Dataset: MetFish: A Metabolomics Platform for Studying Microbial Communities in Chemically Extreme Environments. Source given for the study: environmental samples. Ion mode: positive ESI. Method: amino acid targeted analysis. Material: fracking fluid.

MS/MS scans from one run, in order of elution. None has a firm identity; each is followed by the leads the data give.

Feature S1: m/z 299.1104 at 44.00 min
299.1111 [1000] (C12H20NaO7+ precursor);
57.0707 [140] (C4H9+);
211.0581 [65] (C8H12NaO5+ loss of C4H8O2);
109.1017 [64] (C8H13+);
71.0861 [53] (C5H11+);
271.0786 [32];
268.2648 [32];
106.0473 [26]
-> Tentatively Triethyl citrate, CCOC(=O)CC(O)(CC(=O)OCC)C(=O)OCC (C12H20O7, [M+Na]+). The call may need more than this one scan. Confidence 0.54.
Possible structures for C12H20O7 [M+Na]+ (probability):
Triethyl citrate, CCOC(=O)CC(O)(CC(=O)OCC)C(=O)OCC 0.54
something else 0.46

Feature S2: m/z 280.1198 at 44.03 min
149.0237 [1000] (C8H5O3+);
280.1208 [194] (C14H18NO5+ precursor);
57.0708 [163] (C4H9+);
172.0758 [137] (C11H10NO+);
264.0942 [131];
150.0271 [113];
167.9937 [108];
173.0792 [49];
171.1041 [24];
157.0886 [23];
265.0950 [21];
71.0864 [18];
95.0860 [18];
239.1589 [17];
97.1018 [15];
86.9167 [13]
-> Likely formula C14H17NO5 ([M+H]+, ion C14H18NO5+). Confidence 0.73.

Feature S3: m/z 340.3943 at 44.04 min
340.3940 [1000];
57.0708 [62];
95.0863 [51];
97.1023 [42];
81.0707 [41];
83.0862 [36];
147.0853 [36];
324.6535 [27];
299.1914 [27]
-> Tentative composition C23H50N+.

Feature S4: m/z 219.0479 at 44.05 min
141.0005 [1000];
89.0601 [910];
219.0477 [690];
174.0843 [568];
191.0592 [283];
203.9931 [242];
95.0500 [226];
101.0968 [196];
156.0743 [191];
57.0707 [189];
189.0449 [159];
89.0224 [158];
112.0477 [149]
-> [M+H]+ of C12H10O2S, probably Diphenylsulfone, O=S(=O)(c1ccccc1)c1ccccc1.

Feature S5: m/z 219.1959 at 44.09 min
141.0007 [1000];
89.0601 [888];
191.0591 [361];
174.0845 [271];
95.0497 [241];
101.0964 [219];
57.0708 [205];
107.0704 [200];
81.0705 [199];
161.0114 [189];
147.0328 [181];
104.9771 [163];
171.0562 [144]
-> Composition C12H27O3+; not identified further.

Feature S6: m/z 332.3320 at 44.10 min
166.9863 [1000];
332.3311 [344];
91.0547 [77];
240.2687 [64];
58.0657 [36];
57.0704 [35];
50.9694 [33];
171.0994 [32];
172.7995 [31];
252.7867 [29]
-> Composition C23H42N+; not identified further. Much of the strong signal is not assigned to this ion.

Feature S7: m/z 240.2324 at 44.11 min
240.2324 [1000] (C15H30NO+ precursor);
103.0759 [137];
59.0499 [122] (C3H7O+);
57.0706 [108] (C4H9+);
95.0861 [85] (C7H11+);
85.1015 [80] (C6H13+);
83.0861 [67] (C6H11+);
162.9486 [59];
222.0387 [57]
-> Tentative composition C15H30NO+. Confidence 0.59.

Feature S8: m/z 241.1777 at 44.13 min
241.1776 [1000] (C12H26NaO3+ precursor);
69.0705 [66] (C5H9+);
81.0703 [49] (C6H9+);
58.0659 [42];
95.0859 [38] (C7H11+);
59.0500 [35] (C3H7O+);
153.0923 [34];
109.1018 [32] (C8H13+);
120.8352 [31];
89.8890 [29]
-> Tentative composition C12H26NaO3+. Confidence 0.65.
Possible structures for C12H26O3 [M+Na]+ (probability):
8,8-Dimethoxy-2,6-dimethyl-2-octanol, COC(CC(C)CCCC(C)(C)O)OC 0.49
something else 0.51
